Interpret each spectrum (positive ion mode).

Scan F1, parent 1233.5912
(421.134, 3372) (C17H25O12+)
(247.079, 10000) (C10H15O7+)
(188.063, 1254)
(187.059, 7046) (C8H11O5+)
(175.059, 6016) (C7H11O5+)
(169.046, 1146)
(157.049, 1565) (C7H9O4+)
(141.020, 1226)
(127.040, 3589) (C6H7O3+)
(109.029, 2008) (C6H5O2+)
ID: Ion C59H93O27+, likely [M+H]+ of C59H92O27; structure open. Likely class: Prenol lipids. Estimated probability 0.82. Retention time: 310 s.

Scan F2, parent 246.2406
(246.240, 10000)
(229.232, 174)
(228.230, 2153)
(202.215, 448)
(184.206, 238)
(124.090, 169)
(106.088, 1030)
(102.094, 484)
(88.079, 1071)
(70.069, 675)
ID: Ion formula C14H32NO2+; adduct and structure open. A better scan would help confirm this. Retention time: 312 s.

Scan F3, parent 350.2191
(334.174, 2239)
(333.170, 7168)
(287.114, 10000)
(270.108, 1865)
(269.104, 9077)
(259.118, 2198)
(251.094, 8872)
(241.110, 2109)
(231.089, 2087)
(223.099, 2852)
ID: No confident formula. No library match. Retention time: 321 s.

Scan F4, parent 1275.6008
(457.366, 560) (C30H49O3+)
(439.358, 1346) (C30H47O2+)
(421.347, 949)
(332.106, 608)
(331.101, 5786) (C14H19O9+)
(271.078, 1389) (C12H15O7+)
(211.057, 1211) (C10H11O5+)
(170.054, 917)
(169.048, 10000) (C8H9O4+)
(109.030, 2360) (C6H5O2+)
ID: Likely Soyasaponin Af, CC(=O)OCC1OC(OC2C(O)COC(OC3C(O)C(C)(C)CC4C5=CCC6C7(C)CCC(OC8OC(C(=O)O)C(O)C(O)C8OC8OC(CO)C(O)C(O)C8O)C(C)(CO)C7CCC6(C)C5(C)CCC43C)C2O)C(OC(C)=O)C(OC(C)=O)C1OC(C)=O or a close isomer (C61H94O28, [M+H]+). Likely class: Organooxygen compounds. Estimated probability 0.77. Retention time: 340 s.
Ranked candidates for C61H94O28 [M+H]+: Soyasaponin Af, CC(=O)OCC1OC(OC2C(O)COC(OC3C(O)C(C)(C)CC4C5=CCC6C7(C)CCC(OC8OC(C(=O)O)C(O)C(O)C8OC8OC(CO)C(O)C(O)C8O)C(C)(CO)C7CCC6(C)C5(C)CCC43C)C2O)C(OC(C)=O)C(OC(C)=O)C1OC(C)=O: 0.77; something else: 0.23

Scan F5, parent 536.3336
(536.331, 2086) (C26H51NO8P+ precursor)
(519.326, 291)
(518.324, 959) (C26H49NO7P+ loss of H2O)
(258.109, 284)
(185.073, 613)
(184.072, 10000) (C5H15NO4P+)
(135.007, 254)
(125.001, 867) (C2H6O4P+)
(104.109, 4097)
(86.100, 714)
ID: A weak lead: LPC 18:2;O, C26H50NO8P, [M+H]+. Estimated probability 0.94. Retention time: 343 s.

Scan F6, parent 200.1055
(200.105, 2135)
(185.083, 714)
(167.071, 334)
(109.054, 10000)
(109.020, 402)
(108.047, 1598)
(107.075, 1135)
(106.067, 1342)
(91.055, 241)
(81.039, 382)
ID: Tentative composition C13H14NO+. A better scan would help confirm this. Much of the strong signal is not assigned to this ion. Retention time: 346 s.

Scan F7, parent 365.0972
(365.099, 4668) (C19H18NaO6+ precursor)
(353.056, 183)
(351.078, 541)
(350.074, 1826)
(349.071, 479) (C18H14NaO6+ loss of CH4)
(336.053, 1119)
(335.051, 10000) (C17H12NaO6+ loss of C2H6)
(307.053, 274)
ID: Tentatively 6-Demethoxytangeretin, COc1ccc(-c2cc(=O)c3c(OC)cc(OC)c(OC)c3o2)cc1 or a related isomer (C19H18O6, [M+Na]+). Likely class: Flavonoids. Estimated probability 0.62. Retention time: 357 s.
Ranked candidates for C19H18O6 [M+Na]+: Scutellarein tetramethyl ether, COc1ccc(-c2cc(=O)c3c(OC)c(OC)c(OC)cc3o2)cc1: 0.30; 6-Demethoxytangeretin, COc1ccc(-c2cc(=O)c3c(OC)cc(OC)c(OC)c3o2)cc1: 0.07; something else: 0.63

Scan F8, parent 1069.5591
(599.391, 767)
(581.381, 832)
(567.403, 1320)
(424.365, 3240)
(423.360, 10000) (C30H47O+)
(406.352, 754)
(405.350, 2372) (C30H45+)
(217.194, 912) (C16H25+)
(145.049, 2786) (C6H9O4+)
(127.040, 777) (C6H7O3+)
ID: Likely Soyasaponin bg, CC1=C(O)C(=O)CC(OC2CC(C)(C)CC3C4=CCC5C6(C)CCC(OC7OC(C(=O)O)C(O)C(O)C7OC7OC(CO)C(O)C(O)C7OC7OC(C)C(O)C(O)C7O)C(C)(CO)C6CCC5(C)C4(C)CCC23C)O1 or a close isomer (C54H84O21, [M+H]+). Estimated probability 0.72. Retention time: 369 s.
Ranked candidates for C54H84O21 [M+H]+: Soyasaponin bg, CC1=C(O)C(=O)CC(OC2CC(C)(C)CC3C4=CCC5C6(C)CCC(OC7OC(C(=O)O)C(O)C(O)C7OC7OC(CO)C(O)C(O)C7OC7OC(C)C(O)C(O)C7O)C(C)(CO)C6CCC5(C)C4(C)CCC23C)O1: 0.72; something else: 0.28

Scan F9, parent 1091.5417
(1091.541, 10000) (C54H84NaO21+ precursor)
(981.474, 268)
(963.463, 431)
(507.130, 1602)
(423.361, 626)
(147.064, 284) (C6H11O4+)
(145.049, 810) (C6H9O4+)
(129.054, 348) (C6H9O3+)
(127.040, 470) (C6H7O3+)
(85.032, 219)
ID: Likely Soyasaponin bg, CC1=C(O)C(=O)CC(OC2CC(C)(C)CC3C4=CCC5C6(C)CCC(OC7OC(C(=O)O)C(O)C(O)C7OC7OC(CO)C(O)C(O)C7OC7OC(C)C(O)C(O)C7O)C(C)(CO)C6CCC5(C)C4(C)CCC23C)O1 or a close isomer (C54H84O21, [M+Na]+). Likely class: Prenol lipids. Estimated probability 0.79. Retention time: 371 s.
Ranked candidates for C54H84O21 [M+Na]+: Soyasaponin bg, CC1=C(O)C(=O)CC(OC2CC(C)(C)CC3C4=CCC5C6(C)CCC(OC7OC(C(=O)O)C(O)C(O)C7OC7OC(CO)C(O)C(O)C7OC7OC(C)C(O)C(O)C7O)C(C)(CO)C6CCC5(C)C4(C)CCC23C)O1: 0.79; something else: 0.21

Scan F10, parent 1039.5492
(599.394, 814)
(581.382, 812)
(567.403, 1534)
(441.371, 739) (C30H49O2+)
(424.364, 3401)
(423.361, 10000) (C30H47O+)
(406.353, 732)
(405.350, 2219) (C30H45+)
(217.193, 1024) (C16H25+)
(145.049, 2839) (C6H9O4+)
ID: Likely 3-Rha(1-2)Ara(1-2)GluA-22-DDMP Soyasaponenol B (NMR), CC1=C(O)C(=O)CC(OC2CC(C)(C)CC3C4=CCC5C6(C)CCC(OC7OC(C(=O)O)C(O)C(O)C7OC7OCC(O)C(O)C7OC7OC(C)C(O)C(O)C7O)C(C)(CO)C6CCC5(C)C4(C)CCC23C)O1 or a close isomer (C53H82O20, [M+H]+). Likely class: Organooxygen compounds. Estimated probability 0.80. Retention time: 375 s.
Ranked candidates for C53H82O20 [M+H]+: 3-Rha(1-2)Ara(1-2)GluA-22-DDMP Soyasaponenol B (NMR), CC1=C(O)C(=O)CC(OC2CC(C)(C)CC3C4=CCC5C6(C)CCC(OC7OC(C(=O)O)C(O)C(O)C7OC7OCC(O)C(O)C7OC7OC(C)C(O)C(O)C7O)C(C)(CO)C6CCC5(C)C4(C)CCC23C)O1: 0.80; something else: 0.20

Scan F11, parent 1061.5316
(1061.531, 10000) (C53H82NaO20+ precursor)
(478.121, 451)
(477.121, 2563)
(423.360, 616)
(415.120, 221)
(301.086, 155)
(147.065, 217) (C6H11O4+)
(145.048, 556)
(129.055, 161) (C6H9O3+)
(127.039, 275) (C6H7O3+)
ID: Tentatively 3-Rha(1-2)Ara(1-2)GluA-22-DDMP Soyasaponenol B (NMR), CC1=C(O)C(=O)CC(OC2CC(C)(C)CC3C4=CCC5C6(C)CCC(OC7OC(C(=O)O)C(O)C(O)C7OC7OCC(O)C(O)C7OC7OC(C)C(O)C(O)C7O)C(C)(CO)C6CCC5(C)C4(C)CCC23C)O1 or a related isomer (C53H82O20, [M+Na]+). Likely class: Organooxygen compounds. Estimated probability 0.57. Retention time: 376 s.
Ranked candidates for C53H82O20 [M+Na]+: 3-Rha(1-2)Ara(1-2)GluA-22-DDMP Soyasaponenol B (NMR), CC1=C(O)C(=O)CC(OC2CC(C)(C)CC3C4=CCC5C6(C)CCC(OC7OC(C(=O)O)C(O)C(O)C7OC7OCC(O)C(O)C7OC7OC(C)C(O)C(O)C7O)C(C)(CO)C6CCC5(C)C4(C)CCC23C)O1: 0.41; something else: 0.59

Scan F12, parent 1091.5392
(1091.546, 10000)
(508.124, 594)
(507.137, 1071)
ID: Tentatively Soyasaponin bg, CC1=C(O)C(=O)CC(OC2CC(C)(C)CC3C4=CCC5C6(C)CCC(OC7OC(C(=O)O)C(O)C(O)C7OC7OC(CO)C(O)C(O)C7OC7OC(C)C(O)C(O)C7O)C(C)(CO)C6CCC5(C)C4(C)CCC23C)O1 or a related isomer (C54H84O21, [M+Na]+). Likely class: Prenol lipids. A better scan would help confirm this. Estimated probability 0.68. Retention time: 379 s.
Ranked candidates for C54H84O21 [M+Na]+: Soyasaponin bg, CC1=C(O)C(=O)CC(OC2CC(C)(C)CC3C4=CCC5C6(C)CCC(OC7OC(C(=O)O)C(O)C(O)C7OC7OC(CO)C(O)C(O)C7OC7OC(C)C(O)C(O)C7O)C(C)(CO)C6CCC5(C)C4(C)CCC23C)O1: 0.68; something else: 0.32

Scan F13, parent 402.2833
(402.283, 790) (C21H40NO6+ precursor)
(288.205, 176)
(287.202, 1647)
(286.199, 10000) (C15H28NO4+)
(231.140, 209)
(230.137, 1602) (C11H20NO4+)
(174.076, 196)
(172.132, 1011) (C9H18NO2+)
(158.117, 286)
ID: [M+H]+ of C21H39NO6; best candidate, uncertain: butyl 3-[bis(3-butoxy-3-oxopropyl)amino]propanoate, CCCCOC(=O)CCN(CCC(=O)OCCCC)CCC(=O)OCCCC. Estimated probability 0.54. Retention time: 384 s.
Ranked candidates for C21H39NO6 [M+H]+: butyl 3-[bis(3-butoxy-3-oxopropyl)amino]propanoate, CCCCOC(=O)CCN(CCC(=O)OCCCC)CCC(=O)OCCCC: 0.54; CC(C)COC(=O)CCN(CCC(=O)OCC(C)C)CCC(=O)OCC(C)C: 0.09; something else: 0.37

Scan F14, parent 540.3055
(540.304, 1365) (C26H48NNaO7P+ precursor)
(500.311, 220)
(483.237, 561)
(482.235, 2759)
(481.231, 10000) (C23H39NaO7P+ loss of C3H9N)
(437.200, 305)
(335.258, 868)
(146.981, 1758) (C2H5NaO4P+)
(104.109, 2350)
(86.098, 315)
ID: Ion C26H48NNaO7P+, likely [M+Na]+ of C26H48NO7P; structure open. Likely class: Glycerophospholipids. Estimated probability 0.97. Retention time: 395 s.

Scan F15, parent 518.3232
(518.323, 1259) (C26H49NO7P+ precursor)
(500.313, 358)
(335.256, 202)
(258.108, 223)
(185.075, 661)
(184.072, 10000) (C5H15NO4P+)
(166.062, 201)
(125.001, 778) (C2H6O4P+)
(104.109, 2487)
(86.100, 607)
ID: Ion C26H49NO7P+, likely [M+H]+ of C26H48NO7P; structure open. Likely class: Glycerophospholipids. Estimated probability 0.90. Retention time: 397 s.

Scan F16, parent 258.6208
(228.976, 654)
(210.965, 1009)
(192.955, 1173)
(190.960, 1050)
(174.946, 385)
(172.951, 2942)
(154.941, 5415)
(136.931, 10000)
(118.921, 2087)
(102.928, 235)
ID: Reads as inorganic or metal-containing ion. Estimated probability 0.80. Retention time: 412 s.

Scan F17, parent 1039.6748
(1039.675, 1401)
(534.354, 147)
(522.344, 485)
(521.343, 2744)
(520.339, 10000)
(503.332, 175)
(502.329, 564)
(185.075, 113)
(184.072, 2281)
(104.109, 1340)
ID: Ion formula C52H101N2O14P2+; adduct and structure open. This ion alone may not settle the call. Much of the strong signal is not assigned to this ion. Retention time: 415 s.

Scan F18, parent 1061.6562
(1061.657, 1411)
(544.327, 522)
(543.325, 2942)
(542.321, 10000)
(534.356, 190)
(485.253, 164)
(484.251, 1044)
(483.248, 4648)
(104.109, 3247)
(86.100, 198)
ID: Tentative composition C52H100N2NaO14P2+. Much of the strong signal is not assigned to this ion. Retention time: 415 s.

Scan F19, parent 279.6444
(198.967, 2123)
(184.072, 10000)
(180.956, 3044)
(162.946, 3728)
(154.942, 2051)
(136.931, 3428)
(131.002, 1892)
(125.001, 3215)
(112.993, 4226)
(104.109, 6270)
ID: Reads as inorganic or metal-containing ion. A better scan would help confirm this. Estimated probability 0.66. Retention time: 415 s.

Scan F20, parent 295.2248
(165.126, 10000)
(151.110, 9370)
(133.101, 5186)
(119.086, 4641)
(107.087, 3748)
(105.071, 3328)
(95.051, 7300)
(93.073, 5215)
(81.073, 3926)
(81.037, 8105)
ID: Ion formula C18H31O3+; adduct and structure open. A better scan would help confirm this. Much of the strong signal is not assigned to this ion. Retention time: 447 s.

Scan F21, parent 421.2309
(421.231, 9663) (C18H39NaO7P+ precursor)
(419.180, 10000)
(369.192, 1165)
(351.181, 1309)
(333.172, 1177)
(322.146, 902)
(321.142, 7695) (C12H27NaO6P+)
(221.052, 2686)
(203.042, 644) (C6H13NaO4P+)
(146.980, 4028) (C2H5NaO4P+)
ID: Ion formula C18H39NaO7P+; adduct and structure open. Likely class: Organic phosphoric acids and derivatives. A better scan would help confirm this. Estimated probability 0.95. Retention time: 448 s.

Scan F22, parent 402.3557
(312.300, 657)
(311.292, 950) (C20H39O2+ loss of C3H9NO2)
(284.263, 1780)
(283.261, 10000) (C18H35O2+)
(115.961, 1396)
(71.091, 536)
ID: Tentative composition C23H48NO4+. Estimated probability 0.80. Retention time: 452 s.

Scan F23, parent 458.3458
(458.344, 2122) (C25H48NO6+ precursor)
(343.264, 2744)
(342.262, 8291) (C19H36NO4+)
(287.202, 1351)
(286.199, 10000) (C15H28NO4+)
(230.136, 9746) (C11H20NO4+)
(174.077, 693) (C7H12NO4+)
(172.131, 1702) (C9H18NO2+)
(158.119, 966) (C8H16NO2+)
(135.005, 611)
ID: Ion formula C25H48NO6+; adduct and structure open. Likely class: Benzene and substituted derivatives. A better scan would help confirm this. Estimated probability 0.93. Retention time: 453 s.

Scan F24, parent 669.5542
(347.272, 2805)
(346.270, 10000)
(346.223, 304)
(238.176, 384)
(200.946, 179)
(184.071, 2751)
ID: Tentative composition C40H74N2NaO4+. Estimated probability 0.76. Retention time: 470 s.

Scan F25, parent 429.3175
(429.318, 10000) (C24H45O6+ precursor)
(427.216, 388)
(312.293, 299)
(311.292, 1599) (C20H39O2+)
(135.005, 392)
ID: Ion C24H45O6+, likely [M+H]+ of C24H44O6; structure open. A better scan would help confirm this. Estimated probability 0.85. Retention time: 480 s.
Ranked candidates for C24H44O6 [M+H]+: CCCCCC=CCC=CCCCCCCCC(=O)OCC(O)COCC(O)CO (in silico): 0.14; CCCCCC=CCC=CCCCCCCCC(=O)OCC(CO)OCC(O)CO: 0.09; something else: 0.77

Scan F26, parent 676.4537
(676.458, 1130) (C35H67NO9P+ precursor)
(200.950, 634)
(185.073, 771)
(184.071, 10000) (C5H15NO4P+)
(135.005, 558)
(128.954, 537)
(125.000, 1473) (C2H6O4P+)
ID: Ion C35H67NO9P+, likely [M+H]+ of C35H66NO9P; structure open. Likely class: Glycerophospholipids. Estimated probability 0.83. Retention time: 494 s.

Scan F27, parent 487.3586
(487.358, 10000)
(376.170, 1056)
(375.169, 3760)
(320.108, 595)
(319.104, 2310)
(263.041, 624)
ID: Tentative composition C25H52NaO7+. This ion alone may not settle the call. Retention time: 496 s.

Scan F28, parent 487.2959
(431.233, 878) (C25H36O4P+ loss of C4H8)
(376.172, 1142)
(375.169, 10000) (C21H28O4P+)
(321.109, 481)
(320.113, 1262)
(319.108, 7339) (C17H20O4P+)
(265.107, 523)
(263.043, 3755) (C13H12O4P+)
(237.107, 565)
(123.042, 583)
ID: [M+H]+ of C29H43O4P; best candidate, uncertain: CC(C)(C)c1cc2c(c(C(C)(C)C)c1)OP(=O)(O)Oc1c(cc(C(C)(C)C)cc1C(C)(C)C)C2. Likely class: Organic phosphoric acids and derivatives. Estimated probability 0.57. Retention time: 499 s.
Ranked candidates for C29H43O4P [M+H]+: CC(C)(C)c1cc2c(c(C(C)(C)C)c1)OP(=O)(O)Oc1c(cc(C(C)(C)C)cc1C(C)(C)C)C2: 0.57; something else: 0.43

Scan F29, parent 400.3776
(400.376, 1145) (C24H50NO3+ precursor)
(313.304, 335)
(312.297, 2408)
(311.291, 10000) (C20H39O2+ loss of C4H11NO)
(283.262, 471) (C18H35O2+)
ID: Tentative composition C24H50NO3+. Estimated probability 0.86. Retention time: 506 s.
Ranked candidates for C24H50NO3 [M]+: 2-hydroxyethyl-dimethyl-(2-octadecanoyloxyethyl)azanium, CCCCCCCCCCCCCCCCCC(=O)OCC[N+](C)(C)CCO: 0.45; something else: 0.55

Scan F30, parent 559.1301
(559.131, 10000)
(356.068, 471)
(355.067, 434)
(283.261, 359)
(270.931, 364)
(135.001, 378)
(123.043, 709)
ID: Reads as siloxane background ion. A better scan would help confirm this. Estimated probability 0.93. Retention time: 547 s.

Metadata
Source given for the study: food metagenome
Acquired on: maXis
Sample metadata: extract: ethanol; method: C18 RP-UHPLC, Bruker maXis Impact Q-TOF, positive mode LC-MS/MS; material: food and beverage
Project: Global Foodomics dataset 3500
